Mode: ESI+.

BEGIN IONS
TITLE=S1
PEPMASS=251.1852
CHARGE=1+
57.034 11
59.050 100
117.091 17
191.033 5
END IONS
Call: Fragment formulas: 117.091 C6H13O2+, 59.050 C3H7O+, 57.034 C3H5O+. [M+H]+ of C12H26O5; best candidate, uncertain: Tetrapropylene glycol, CC(O)COC(C)COC(C)COC(C)CO. Likely class: Organooxygen compounds. It comes off at 129 s.
Possible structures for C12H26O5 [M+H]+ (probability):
- Tetrapropylene glycol, CC(O)COC(C)COC(C)COC(C)CO: 52%
- CC(O)COCC(C)OC(C)COCC(C)O: 7%
- 1-[2-[2-(2-hydroxypropoxy)propoxy]propoxy]propan-2-ol, CC(O)COCC(C)OCC(C)OCC(C)O: 6%
- 3-[3-[3-(3-hydroxypropoxy)propoxy]propoxy]propan-1-ol, OCCCOCCCOCCCOCCCO: 4%
- something else: 31%

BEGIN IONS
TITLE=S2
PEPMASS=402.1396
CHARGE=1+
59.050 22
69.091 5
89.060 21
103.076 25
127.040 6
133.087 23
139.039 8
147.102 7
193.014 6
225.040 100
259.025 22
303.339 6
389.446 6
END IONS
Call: Low-mass fragments fit 139.039 C7H7O3+, 133.087 C6H13O3+, 103.076 C5H11O2+, 89.060 C4H9O2+, 59.050 C3H7O+. Possible markers: 133.087 (polyethylene glycol unit), 89.060 (polyethylene glycol unit). It comes off at 122 s.

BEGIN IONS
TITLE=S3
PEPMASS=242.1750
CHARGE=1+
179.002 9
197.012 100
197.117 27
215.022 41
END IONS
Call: Mass differences fit C2H7N to 197.117. Best ion formula, uncertain: C13H24NO3+. A better scan would help confirm this. Much of the strong signal is not assigned to this ion. It comes off at 131 s.

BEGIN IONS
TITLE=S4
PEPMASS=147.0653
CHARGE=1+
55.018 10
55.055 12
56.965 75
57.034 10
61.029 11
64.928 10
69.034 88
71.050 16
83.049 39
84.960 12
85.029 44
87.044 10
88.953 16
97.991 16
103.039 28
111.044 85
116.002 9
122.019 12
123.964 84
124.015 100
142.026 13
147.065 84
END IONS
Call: Mass differences fit 2 H2O to 111.044, C2H4O2 to 87.044, CH2O2 + H2O to 83.049. Assigned ions: 111.044 C6H7O2+, 85.029 C4H5O2+, 83.049 C5H7O+, 69.034 C4H5O+. The ion is C6H11O4+. It comes off at 148 s.
Possible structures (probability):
- Isosorbide, OC1COC2C(O)COC12 as [M+H]+: 21%
- 1,5-anhydro-glucitol, OCC1OCC(O)C(O)C1O as [M+H-H2O]+: 8%
- Arabino-2-deoxyhexose, OCC1OC(O)CC(O)C1O as [M+H-H2O]+: 7%
- 2-[(1R)-1,2-dihydroxyethyl]oxolane-3,4-diol, OCC(O)C1OCC(O)C1O as [M+H-H2O]+: 5%
- 5-[(1R)-1,2-dihydroxyethyl]oxolane-2,4-diol, OCC(O)C1OC(O)CC1O as [M+H-H2O]+: 3%
- something else: 56%

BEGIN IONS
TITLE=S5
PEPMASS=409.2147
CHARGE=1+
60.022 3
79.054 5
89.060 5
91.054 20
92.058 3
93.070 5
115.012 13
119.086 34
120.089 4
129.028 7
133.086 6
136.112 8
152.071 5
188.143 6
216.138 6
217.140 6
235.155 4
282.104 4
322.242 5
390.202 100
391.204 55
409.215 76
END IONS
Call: Mass differences fit H2O to 391.204. Low-mass fragments fit 152.071 C8H10NO2+, 136.112 C9H14N+, 133.086 C6H13O3+, 119.086 C9H11+, 91.054 C7H7+. Possible markers: 91.054 (benzyl or tropylium). It comes off at 145 s.

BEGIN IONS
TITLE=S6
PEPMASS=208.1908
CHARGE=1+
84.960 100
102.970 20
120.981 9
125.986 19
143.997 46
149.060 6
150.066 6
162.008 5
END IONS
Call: Best ion formula, uncertain: C10H26NO3+. The call may need more than this one scan. Much of the strong signal is not assigned to this ion. It comes off at 134 s.

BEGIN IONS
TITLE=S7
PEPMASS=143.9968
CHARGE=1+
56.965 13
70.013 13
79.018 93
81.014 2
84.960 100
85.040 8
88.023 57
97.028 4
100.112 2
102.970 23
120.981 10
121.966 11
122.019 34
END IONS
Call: Low-mass fragments fit 79.018 C5H3O+. It comes off at 144 s.

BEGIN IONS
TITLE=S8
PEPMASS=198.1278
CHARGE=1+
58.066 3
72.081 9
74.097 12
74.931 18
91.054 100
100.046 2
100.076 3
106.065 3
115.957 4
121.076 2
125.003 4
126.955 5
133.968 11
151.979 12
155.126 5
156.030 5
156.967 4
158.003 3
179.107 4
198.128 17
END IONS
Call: The ion is C14H16N+. A better scan would help confirm this. It comes off at 127 s.

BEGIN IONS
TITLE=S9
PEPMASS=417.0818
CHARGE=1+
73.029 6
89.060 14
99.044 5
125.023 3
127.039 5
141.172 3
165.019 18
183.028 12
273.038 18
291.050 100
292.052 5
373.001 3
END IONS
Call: Assigned ions: 291.050 C14H11O7+, 273.038 C14H9O6+. Ion C20H17O10+, likely [M+H]+ of C20H16O10; structure open. It comes off at 146 s.

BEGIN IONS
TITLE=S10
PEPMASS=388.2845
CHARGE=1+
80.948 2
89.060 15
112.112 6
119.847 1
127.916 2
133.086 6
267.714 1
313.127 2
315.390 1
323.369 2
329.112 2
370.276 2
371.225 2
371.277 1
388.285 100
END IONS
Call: Mass differences fit H2O to 370.276. The ion is C24H38NO3+. A better scan would help confirm this. It comes off at 144 s.

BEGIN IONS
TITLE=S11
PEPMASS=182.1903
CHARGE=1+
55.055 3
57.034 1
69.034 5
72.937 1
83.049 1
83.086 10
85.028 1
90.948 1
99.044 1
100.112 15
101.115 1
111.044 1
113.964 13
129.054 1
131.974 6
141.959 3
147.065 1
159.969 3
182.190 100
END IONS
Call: Best ion formula, uncertain: C12H24N+. It comes off at 127 s.

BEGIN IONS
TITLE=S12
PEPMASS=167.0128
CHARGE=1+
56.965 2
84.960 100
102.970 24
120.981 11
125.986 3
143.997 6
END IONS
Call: Reads as inorganic or metal-containing ion. It comes off at 139 s.

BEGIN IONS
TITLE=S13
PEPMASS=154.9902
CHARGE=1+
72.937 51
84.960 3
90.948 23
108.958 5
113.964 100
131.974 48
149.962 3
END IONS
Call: Reads as inorganic or metal-containing ion. It comes off at 128 s.

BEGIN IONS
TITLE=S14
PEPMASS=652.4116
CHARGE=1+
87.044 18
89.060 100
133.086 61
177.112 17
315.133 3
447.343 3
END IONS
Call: Main product ions: 177.112 C8H17O4+, 133.086 C6H13O3+, 89.060 C4H9O2+, 87.044 C4H7O2+. Likely HO-PEG14-OH, OCCOCCOCCOCCOCCOCCOCCOCCOCCOCCOCCOCCOCCOCCO (C28H58O15, [M+NH4]+). Likely class: Organooxygen compounds. It comes off at 132 s.
Possible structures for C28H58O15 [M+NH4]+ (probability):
- HO-PEG14-OH, OCCOCCOCCOCCOCCOCCOCCOCCOCCOCCOCCOCCOCCOCCO: 86%
- something else: 14%

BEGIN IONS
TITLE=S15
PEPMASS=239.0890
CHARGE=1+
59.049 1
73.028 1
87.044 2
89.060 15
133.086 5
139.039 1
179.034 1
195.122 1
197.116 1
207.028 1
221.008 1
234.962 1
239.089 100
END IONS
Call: [M+Na]+ of C10H16O5; best candidate, uncertain: Lactone G (AA-DEG), O=C1CCCCC(=O)OCCOCCO1. This ion alone may not settle the call. It comes off at 124 s.

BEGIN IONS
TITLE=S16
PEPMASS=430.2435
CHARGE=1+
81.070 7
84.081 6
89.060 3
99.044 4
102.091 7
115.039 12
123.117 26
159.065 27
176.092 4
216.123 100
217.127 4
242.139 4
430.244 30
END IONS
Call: Peaks explained: 216.123 C10H18NO4+, 159.065 C7H11O4+, 123.117 C9H15+, 115.039 C5H7O3+, 102.091 C5H12NO+, 81.070 C6H9+. Likely COC(=O)CCC(=O)OCCN1C(C)(C)CC(OC(=O)CCC(=O)OC)CC1(C)C (C21H35NO8, [M+H]+). Likely class: Carboxylic acids and derivatives. It comes off at 134 s.
Possible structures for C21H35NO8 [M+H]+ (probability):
- COC(=O)CCC(=O)OCCN1C(C)(C)CC(OC(=O)CCC(=O)OC)CC1(C)C: 78%
- something else: 22%

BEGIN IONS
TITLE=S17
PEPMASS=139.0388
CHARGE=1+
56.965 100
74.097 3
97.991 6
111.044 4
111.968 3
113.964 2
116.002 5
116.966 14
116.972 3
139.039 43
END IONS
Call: Best ion formula, uncertain: C7H7O3+. Much of the strong signal is not assigned to this ion. It comes off at 125 s.

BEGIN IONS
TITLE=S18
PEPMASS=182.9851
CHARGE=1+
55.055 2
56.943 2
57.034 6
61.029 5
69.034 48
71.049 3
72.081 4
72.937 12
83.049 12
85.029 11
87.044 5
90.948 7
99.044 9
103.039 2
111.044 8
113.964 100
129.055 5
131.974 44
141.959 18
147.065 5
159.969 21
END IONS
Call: Reads as inorganic or metal-containing ion. It comes off at 136 s.

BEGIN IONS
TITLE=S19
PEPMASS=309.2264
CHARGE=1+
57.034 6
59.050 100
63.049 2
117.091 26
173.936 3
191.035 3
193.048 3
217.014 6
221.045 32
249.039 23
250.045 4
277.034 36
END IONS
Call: Ion C15H33O6+, likely [M+H]+ of C15H32O6; structure open. Likely class: Organooxygen compounds. A better scan would help confirm this. It comes off at 149 s.
Possible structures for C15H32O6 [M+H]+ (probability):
- PPG (5), CC(O)COC(C)COC(C)COC(C)COC(C)CO: 27%
- CC(O)COCC(C)OC(C)COCC(C)OC(C)CO: 4%
- CC(O)COC(C)COCC(C)OCC(C)OCC(C)O: 3%
- something else: 66%

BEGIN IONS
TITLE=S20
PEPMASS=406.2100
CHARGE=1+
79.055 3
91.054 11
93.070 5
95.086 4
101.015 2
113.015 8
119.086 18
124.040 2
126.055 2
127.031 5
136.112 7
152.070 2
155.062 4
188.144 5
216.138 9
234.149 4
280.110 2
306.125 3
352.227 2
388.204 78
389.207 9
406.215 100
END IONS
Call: Low-mass fragments fit 136.112 C9H14N+, 119.086 C9H11+, 95.086 C7H11+, 93.070 C7H9+, 91.054 C7H7+. It comes off at 144 s.

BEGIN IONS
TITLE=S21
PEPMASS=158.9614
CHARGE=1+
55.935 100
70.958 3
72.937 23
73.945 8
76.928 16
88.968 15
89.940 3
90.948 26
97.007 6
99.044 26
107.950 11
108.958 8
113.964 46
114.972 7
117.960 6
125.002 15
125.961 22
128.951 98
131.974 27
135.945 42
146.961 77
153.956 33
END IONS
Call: Reads as inorganic or metal-containing ion. It comes off at 128 s.

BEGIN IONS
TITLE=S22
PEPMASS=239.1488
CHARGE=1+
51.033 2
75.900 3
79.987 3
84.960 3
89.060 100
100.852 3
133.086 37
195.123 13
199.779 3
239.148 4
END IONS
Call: [M+H]+ of C10H22O6; probably pentaethylene glycol, OCCOCCOCCOCCOCCO or a near isomer. Likely class: Organooxygen compounds. It comes off at 146 s.
Possible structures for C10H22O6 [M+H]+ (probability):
- pentaethylene glycol, OCCOCCOCCOCCOCCO: 42%
- something else: 58%

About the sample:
Source given for the study: environmental samples
Instrument: Q Exactive
Study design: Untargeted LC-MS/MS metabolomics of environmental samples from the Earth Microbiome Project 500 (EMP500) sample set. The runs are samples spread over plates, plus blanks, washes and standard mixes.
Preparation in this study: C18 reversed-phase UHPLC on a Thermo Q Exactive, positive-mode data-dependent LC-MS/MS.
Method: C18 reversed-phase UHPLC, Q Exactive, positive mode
Dataset: EMP 500 Metabolomics
Tags: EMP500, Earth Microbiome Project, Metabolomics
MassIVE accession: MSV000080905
